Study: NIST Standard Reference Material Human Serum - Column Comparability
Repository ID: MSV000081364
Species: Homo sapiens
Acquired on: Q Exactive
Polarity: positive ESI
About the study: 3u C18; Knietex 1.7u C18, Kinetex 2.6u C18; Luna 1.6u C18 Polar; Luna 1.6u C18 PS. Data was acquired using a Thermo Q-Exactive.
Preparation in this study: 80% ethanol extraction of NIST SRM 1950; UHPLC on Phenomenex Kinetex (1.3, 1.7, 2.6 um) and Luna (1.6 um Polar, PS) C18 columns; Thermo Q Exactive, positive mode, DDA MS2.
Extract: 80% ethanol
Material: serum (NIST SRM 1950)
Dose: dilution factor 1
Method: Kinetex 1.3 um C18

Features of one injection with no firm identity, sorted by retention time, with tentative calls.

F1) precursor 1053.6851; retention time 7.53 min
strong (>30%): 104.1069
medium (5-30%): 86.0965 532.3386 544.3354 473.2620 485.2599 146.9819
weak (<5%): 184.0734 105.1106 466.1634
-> Fragments with one fitting formula: 104.1069 C5H14NO+, 86.0965 C5H12N+. Commonly read as 104.1069 (choline), though other structures fit. Formula: undetermined. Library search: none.

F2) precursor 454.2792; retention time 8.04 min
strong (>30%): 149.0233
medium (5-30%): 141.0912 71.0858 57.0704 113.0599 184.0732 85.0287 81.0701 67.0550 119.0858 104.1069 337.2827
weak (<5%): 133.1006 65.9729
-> Tentative formulas, best first: C24H40NO7+ (score 0.85, explains 92%). Assuming C24H40NO7+: fragments: 149.0233 C8H5O3+, 141.0912 C8H13O2+, 133.1006 C10H13+, 119.0858 C9H11+, 113.0599 C6H9O2+, 85.0287 C4H5O2+, 81.0701 C6H9+, 71.0858 C5H11+, 67.0550 C5H7+, 57.0704 C4H9+. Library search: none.

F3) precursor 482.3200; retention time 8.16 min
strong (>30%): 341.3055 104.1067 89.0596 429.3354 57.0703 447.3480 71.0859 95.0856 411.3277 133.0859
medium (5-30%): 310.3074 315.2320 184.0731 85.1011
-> Fragments with one fitting formula: 133.0859 C6H13O3+, 104.1067 C5H14NO+, 95.0856 C7H11+, 89.0596 C4H9O2+, 85.1011 C6H13+, 71.0859 C5H11+, 57.0703 C4H9+. Commonly read as 133.0859 (polyethylene glycol unit), 104.1067 (choline), 89.0596 (polyethylene glycol unit), though other structures fit. Formula: undetermined. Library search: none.

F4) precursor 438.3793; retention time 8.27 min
strong (>30%): 337.2048 89.0597 319.1940 133.0858 239.1484 [C10H23O6+ (C13H29N lost)]
medium (5-30%): 71.0857 [C5H11+] 369.2105 57.0704 [C4H9+] 86.0965 85.1013 [C6H13+] 177.1126 393.2310 155.0105 81.0700 [C6H9+]
-> Ion C23H52NO6+, likely [M+NH4]+ of C23H48O6; structure open. Likely class: Organooxygen compounds. Confidence 0.94.
Candidates for C23H48O6 [M+NH4]+, with the chance of each: 2-[2-[2-[2-(2-tridecoxyethoxy)ethoxy]ethoxy]ethoxy]ethanol, CCCCCCCCCCCCCOCCOCCOCCOCCOCCO: 0.14; CCCCCCCCCCCC(C)OCCOCCOCCOCCOCCO (in silico): 0.09; CCCCCCCC(CCCCC)OCCOCCOCCOCCOCCO: 0.03; other: 0.74

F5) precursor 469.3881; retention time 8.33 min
strong (>30%): 415.3582 [C28H47O2+ (3 H2O lost)] 81.0699 [C6H9+]
medium (5-30%): 95.0853 [C7H11+] 69.0700 [C5H9+] 57.0702 [C4H9+] 109.1014 [C8H13+] 416.3600 67.0546 [C5H7+] 83.0857 [C6H11+] 277.2133 123.1166 [C9H15+] 161.1325 [C12H17+] 71.0857 [C5H11+] 397.3479 [C28H45O+ (H8O4 lost)]
-> Best ion formula, uncertain: C28H53O5+. Confidence 0.65.
Candidates for C28H52O5 [M+H]+, with the chance of each: CCCCCCCC(O)CCCCCCC(C(=O)O)C(O)CCC1(O)CCC2(CCCC2)C1: 0.07; CCCCCCCC(O)C=CC=C(CCCCC(CCC(=O)O)CCC(C)C)CC(O)CO (in silico): 0.04; 11-oxooctacosanedioic acid, O=C(O)CCCCCCCCCCCCCCCCC(=O)CCCCCCCCCC(=O)O: 0.03; other: 0.86

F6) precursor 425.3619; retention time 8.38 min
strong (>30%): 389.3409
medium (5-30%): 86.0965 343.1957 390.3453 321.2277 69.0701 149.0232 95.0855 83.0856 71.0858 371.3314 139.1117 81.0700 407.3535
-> Precursor loses 2 H2O to 389.3409. Fragments with one fitting formula: 139.1117 C9H15O+, 95.0855 C7H11+, 86.0965 C5H12N+, 83.0856 C6H11+, 81.0700 C6H9+, 71.0858 C5H11+, 69.0701 C5H9+. Formula: undetermined. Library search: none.

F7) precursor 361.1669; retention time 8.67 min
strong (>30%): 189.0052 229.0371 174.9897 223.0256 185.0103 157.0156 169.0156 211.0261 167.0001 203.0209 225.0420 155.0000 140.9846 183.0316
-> Likely metal adduct ion. Confidence 0.87.

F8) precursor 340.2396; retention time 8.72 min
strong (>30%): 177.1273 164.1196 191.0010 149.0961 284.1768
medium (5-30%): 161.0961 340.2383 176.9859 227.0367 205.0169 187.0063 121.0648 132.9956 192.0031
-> Precursor loses C4H8 to 284.1768. Fragments with one fitting formula: 149.0961 C10H13O+, 121.0648 C8H9O+. Formula: undetermined. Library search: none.

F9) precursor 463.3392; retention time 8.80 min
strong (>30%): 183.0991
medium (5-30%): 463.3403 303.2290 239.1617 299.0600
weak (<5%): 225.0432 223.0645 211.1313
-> Tentative formulas, best first: C26H48NaO5+ (score 0.10, explains 63%). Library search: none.

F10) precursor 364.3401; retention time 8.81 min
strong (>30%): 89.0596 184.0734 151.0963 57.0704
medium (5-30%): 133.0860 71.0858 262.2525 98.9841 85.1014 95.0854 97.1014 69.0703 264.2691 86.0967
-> Fragments with one fitting formula: 133.0860 C6H13O3+, 97.1014 C7H13+, 95.0854 C7H11+, 89.0596 C4H9O2+, 86.0967 C5H12N+, 85.1014 C6H13+, 71.0858 C5H11+, 69.0703 C5H9+, 57.0704 C4H9+. Commonly read as 133.0860 (polyethylene glycol unit), 89.0596 (polyethylene glycol unit), though other structures fit. Formula: undetermined. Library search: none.

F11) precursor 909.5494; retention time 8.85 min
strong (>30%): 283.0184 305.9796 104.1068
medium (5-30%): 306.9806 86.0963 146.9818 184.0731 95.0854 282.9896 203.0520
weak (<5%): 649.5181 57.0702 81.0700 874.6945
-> Best ion formula, uncertain: C47H83NaO13P+. Another ion of the same compound would help confirm this.

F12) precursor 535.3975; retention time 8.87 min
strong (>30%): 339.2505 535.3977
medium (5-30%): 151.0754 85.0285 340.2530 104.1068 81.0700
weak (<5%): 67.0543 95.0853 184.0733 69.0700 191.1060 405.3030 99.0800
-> Fragments with one fitting formula: 104.1068 C5H14NO+, 85.0285 C4H5O2+, 81.0700 C6H9+. Formula: undetermined. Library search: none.

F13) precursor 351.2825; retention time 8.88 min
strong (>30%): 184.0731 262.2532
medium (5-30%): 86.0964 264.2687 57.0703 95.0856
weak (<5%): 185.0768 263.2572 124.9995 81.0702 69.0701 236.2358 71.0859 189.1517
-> Fragments with one fitting formula: 95.0856 C7H11+, 86.0964 C5H12N+, 57.0703 C4H9+. Formula: undetermined. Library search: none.

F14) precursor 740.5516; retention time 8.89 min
strong (>30%): 146.9817 [C2H5NaO4P+] 86.0962 [C5H12N+] 185.0265
medium (5-30%): 681.4799 [C37H71NaO7P+ (C3H9N lost)] 740.5525 [C40H80NNaO7P+ precursor] 83.0856 [C6H11+] 279.2678 [C19H35O+] 184.0738 81.0699 [C6H9+] 57.0704 [C4H9+] 69.0702 [C5H9+] 67.0546 [C5H7+] 69.0338 [C4H5O+] 95.0855 [C7H11+]
-> Ion C40H80NNaO7P+, likely [M+Na]+ of C40H80NO7P; structure open. Likely class: Glycerophospholipids. Confidence 0.90.

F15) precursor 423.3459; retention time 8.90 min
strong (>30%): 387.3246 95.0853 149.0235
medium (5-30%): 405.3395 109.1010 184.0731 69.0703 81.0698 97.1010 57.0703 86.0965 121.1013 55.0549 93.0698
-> Precursor loses 2 H2O to 387.3246. Fragments with one fitting formula: 121.1013 C9H13+, 109.1010 C8H13+, 97.1010 C7H13+, 95.0853 C7H11+, 93.0698 C7H9+, 86.0965 C5H12N+, 81.0698 C6H9+, 69.0703 C5H9+, 57.0703 C4H9+, 55.0549 C4H7+. Formula: undetermined. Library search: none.

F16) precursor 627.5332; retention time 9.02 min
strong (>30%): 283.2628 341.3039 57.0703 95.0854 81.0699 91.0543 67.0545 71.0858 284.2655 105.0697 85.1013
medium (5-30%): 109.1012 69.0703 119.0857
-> Tentative formulas, best first: C41H71O4+ (score 0.82, explains 95%). Top candidate: [M+H]+ of C41H70O4. Assuming C41H71O4+: peaks explained: 341.3039 C21H41O3+, 283.2628 C18H35O2+, 119.0857 C9H11+, 109.1012 C8H13+, 105.0697 C8H9+, 95.0854 C7H11+, 91.0543 C7H7+, 85.1013 C6H13+, 81.0699 C6H9+, 71.0858 C5H11+, 69.0703 C5H9+, 67.0545 C5H7+, 57.0703 C4H9+. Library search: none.

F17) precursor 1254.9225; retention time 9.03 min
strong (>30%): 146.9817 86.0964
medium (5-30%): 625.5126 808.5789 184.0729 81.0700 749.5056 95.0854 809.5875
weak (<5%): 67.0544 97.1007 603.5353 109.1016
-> Fragments with one fitting formula: 95.0854 C7H11+, 86.0964 C5H12N+, 81.0700 C6H9+. Formula: undetermined. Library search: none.

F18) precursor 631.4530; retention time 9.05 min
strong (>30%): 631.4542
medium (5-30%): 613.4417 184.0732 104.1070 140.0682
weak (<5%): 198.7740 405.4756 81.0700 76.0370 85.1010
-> Precursor loses H2O to 613.4417. Fragments with one fitting formula: 104.1070 C5H14NO+, 85.1010 C6H13+, 81.0700 C6H9+. Commonly read as 104.1070 (choline), though other structures fit. Formula: undetermined. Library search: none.

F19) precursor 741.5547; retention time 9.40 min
strong (>30%): 184.0732 146.9816 [C2H5NaO4P+] 86.0964 [C5H12N+]
medium (5-30%): 95.0856 [C7H11+] 81.0699 [C6H9+] 682.4790 [C36H70NNaO7P+ (C3H9N lost)]
weak (<5%): 124.9998 601.5280 69.0703 [C5H9+] 67.0546 [C5H7+] 83.0858 [C6H11+] 741.5628 57.0704 109.1013
-> Best ion formula, uncertain: C39H79N2NaO7P+. A better scan would help confirm this. Confidence 0.70.

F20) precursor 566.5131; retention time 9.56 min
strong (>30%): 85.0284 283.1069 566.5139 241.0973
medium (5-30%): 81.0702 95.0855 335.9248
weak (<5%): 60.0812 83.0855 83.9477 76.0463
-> Fragments with one fitting formula: 95.0855 C7H11+, 85.0284 C4H5O2+, 81.0702 C6H9+. Commonly read as 85.0284 (the acylcarnitine marker), though other structures fit. Formula: undetermined. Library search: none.

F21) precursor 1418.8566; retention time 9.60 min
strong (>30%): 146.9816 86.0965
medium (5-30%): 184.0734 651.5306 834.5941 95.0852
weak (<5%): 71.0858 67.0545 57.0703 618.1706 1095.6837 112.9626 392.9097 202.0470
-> Fragments with one fitting formula: 95.0852 C7H11+, 86.0965 C5H12N+. Formula: undetermined. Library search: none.

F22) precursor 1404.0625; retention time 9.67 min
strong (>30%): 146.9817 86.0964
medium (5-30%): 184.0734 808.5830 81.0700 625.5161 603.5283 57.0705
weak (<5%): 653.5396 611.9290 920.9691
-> Fragments with one fitting formula: 86.0964 C5H12N+, 81.0700 C6H9+, 57.0705 C4H9+. Formula: undetermined. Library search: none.

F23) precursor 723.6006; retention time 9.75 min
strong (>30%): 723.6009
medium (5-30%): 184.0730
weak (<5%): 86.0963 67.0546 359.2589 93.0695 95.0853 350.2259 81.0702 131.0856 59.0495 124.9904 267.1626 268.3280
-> Fragments with one fitting formula: 131.0856 C10H11+, 95.0853 C7H11+, 93.0695 C7H9+, 86.0963 C5H12N+, 81.0702 C6H9+, 67.0546 C5H7+, 59.0495 C3H7O+. Tentative formulas, best first: C39H84N2O7P+ (score 0.10, explains 94%). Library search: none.

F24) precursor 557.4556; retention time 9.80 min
strong (>30%): 557.4559 [C36H61O4+ precursor]
medium (5-30%): 81.0700 [C6H9+] 69.0702 [C5H9+] 95.0858 [C7H11+] 55.0547 [C4H7+] 121.0017 245.0162 377.8947 119.0861 [C9H11+] 492.5215 96.9918 [C4HO3+] 121.1010 [C9H13+] 67.0544 [C5H7+]
-> Best ion formula, uncertain: C36H61O4+. Confidence 0.81.

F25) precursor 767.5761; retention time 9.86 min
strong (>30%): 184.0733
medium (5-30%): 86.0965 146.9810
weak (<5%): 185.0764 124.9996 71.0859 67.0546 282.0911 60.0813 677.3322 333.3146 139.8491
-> Best ion formula, uncertain: C44H81NO7P+. What was isolated is the M+1 isotope of that ion. Confidence 0.84.

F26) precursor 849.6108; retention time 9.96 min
strong (>30%): 184.0733 [C5H15NO4P+] 250.2526 [C17H32N+] 86.0963 [C5H12N+]
medium (5-30%): 251.2560 146.9817 268.2623 [C17H34NO+] 507.4978 506.4944 [C33H64NO2+] 162.9564 264.2669
weak (<5%): 238.2517 [C16H32N+] 91.8953
-> Ion C48H86N2O8P+, likely [M+NH4]+ of C48H82NO8P; structure open. Confidence 0.78.

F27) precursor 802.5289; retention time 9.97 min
strong (>30%): 184.0732
medium (5-30%): 86.0964 [C5H12N+] 146.9817 [C2H5NaO4P+] 619.4698 185.0773
weak (<5%): 125.0000 95.0859 620.4684
-> Best ion formula, uncertain: C44H78NNaO8P+. Confidence 0.87.

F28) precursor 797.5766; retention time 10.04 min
strong (>30%): 184.0732 [C5H15NO4P+]
medium (5-30%): 86.0964 [C5H12N+] 146.9816 185.0774 124.9998 [C2H6O4P+]
weak (<5%): 60.0812
-> Likely the lipid PC 36:5 (C44H78NO8P, [M+NH4]+). Confidence 0.72.

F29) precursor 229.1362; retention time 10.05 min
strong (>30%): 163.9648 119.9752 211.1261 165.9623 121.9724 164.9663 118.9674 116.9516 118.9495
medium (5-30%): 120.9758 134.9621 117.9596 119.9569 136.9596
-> Precursor loses H2O to 211.1261. Formula: undetermined. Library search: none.
